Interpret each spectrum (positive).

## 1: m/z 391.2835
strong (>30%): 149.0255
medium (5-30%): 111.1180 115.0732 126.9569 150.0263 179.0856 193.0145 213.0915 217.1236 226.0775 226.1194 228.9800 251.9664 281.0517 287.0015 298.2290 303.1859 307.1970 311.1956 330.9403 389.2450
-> Ion C24H39O4+, likely [M+H]+ of C24H38O4; structure open. Some main peaks are unassigned, so the spectrum may be mixed. tR 4.4 min.

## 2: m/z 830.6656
strong (>30%): 184.0720 [C5H15NO4P+]
medium (5-30%): 101.0595 [C5H9O2+] 115.0391 [C5H7O3+] 140.1719 199.0847 252.2662 279.2251 282.2860 291.2162 [C15H31O5+] 343.1949 355.1439 401.2133 413.2594 441.2620 500.1852 535.4723 [C34H63O4+] 589.0165 604.2234 620.6241 630.6354 644.1174 664.9886 684.0436 687.6408 [C42H88O4P+ loss of C5H5NO4] 689.6503 [C45H85O4+ loss of C2H8NO4P] 689.8580 749.0182 811.7101
-> Ion formula probably C47H93NO8P+. Likely class: Glycerophospholipids. tR 6.9 min.

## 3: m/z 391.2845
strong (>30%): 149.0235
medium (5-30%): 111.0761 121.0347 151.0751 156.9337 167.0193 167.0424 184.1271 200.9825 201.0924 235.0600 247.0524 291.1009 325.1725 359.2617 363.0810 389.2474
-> Ion C24H39O4+, likely [M+H]+ of C24H38O4; structure open. Some main peaks are unassigned, so the spectrum may be mixed. tR 6.2 min.

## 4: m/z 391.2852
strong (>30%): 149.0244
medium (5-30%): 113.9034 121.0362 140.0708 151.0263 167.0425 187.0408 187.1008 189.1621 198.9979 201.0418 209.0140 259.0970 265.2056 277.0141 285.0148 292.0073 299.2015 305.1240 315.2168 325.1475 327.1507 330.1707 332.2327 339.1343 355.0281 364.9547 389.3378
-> Ion formula probably C24H39O4+. Some main peaks are unassigned, so the spectrum may be mixed. tR 3.7 min.

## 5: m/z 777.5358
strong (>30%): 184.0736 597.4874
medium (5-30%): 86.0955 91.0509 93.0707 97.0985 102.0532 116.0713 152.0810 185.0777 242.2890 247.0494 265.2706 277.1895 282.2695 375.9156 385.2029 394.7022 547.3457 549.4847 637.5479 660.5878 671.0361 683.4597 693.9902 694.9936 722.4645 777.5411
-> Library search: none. Formula: undetermined. Low-mass fragments fit 116.0713 C5H10NO2+, 93.0707 C7H9+, 86.0955 C5H12N+. tR 7.6 min.

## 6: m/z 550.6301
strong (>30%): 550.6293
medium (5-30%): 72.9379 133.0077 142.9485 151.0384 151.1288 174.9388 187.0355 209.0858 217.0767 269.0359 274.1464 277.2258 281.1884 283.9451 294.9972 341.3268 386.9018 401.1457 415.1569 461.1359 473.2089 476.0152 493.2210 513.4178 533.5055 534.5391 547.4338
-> Ion formula probably C38H80N+. Some main peaks are unassigned, so the spectrum may be mixed. tR 6.2 min.

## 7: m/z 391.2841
strong (>30%): 149.0231 [C8H5O3+]
medium (5-30%): 55.9791 72.9006 93.0304 99.9794 100.9876 [C3HO4+] 119.0824 121.0318 149.0481 150.0245 174.0853 202.1015 226.9332 269.0849 274.1332 284.1626 285.1691 299.1601 317.1997 317.8125 329.1924
weak (<5%): 178.9793 194.1790 305.3323
-> [M+H]+ of C24H38O4; a weak lead is Diisooctyl phthalate, CC(C)CCCCCOC(=O)c1ccccc1C(=O)OCCCCCC(C)C or something close to it. Likely class: Benzene and substituted derivatives. tR 5.5 min.

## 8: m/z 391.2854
strong (>30%): 149.0222 [C8H5O3+]
medium (5-30%): 121.0295 [C7H5O2+] 127.9083 136.0765 142.8154 150.0286 151.0310 153.1270 [C10H17O+] 164.0193 167.0294 181.9325 194.0708 202.1112 202.9769 206.9697 257.0975 282.3461 283.2133 293.1767 [C17H25O4+ loss of C7H14] 307.1200 312.1745 317.1924 327.1647 330.1884 331.1679 345.2010
weak (<5%): 135.1136 382.7291
-> Ion C24H39O4+, likely [M+H]+ of C24H38O4; structure open. Likely class: Benzene and substituted derivatives. tR 5.0 min.

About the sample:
Instrument: maXis
Study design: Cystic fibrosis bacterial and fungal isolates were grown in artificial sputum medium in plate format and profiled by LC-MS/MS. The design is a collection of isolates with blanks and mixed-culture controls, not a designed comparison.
Run details: run type: blank
Title: CF Strains ASM Media
Tags: Cystic Fibrosis, isolates, pathogen
Accession: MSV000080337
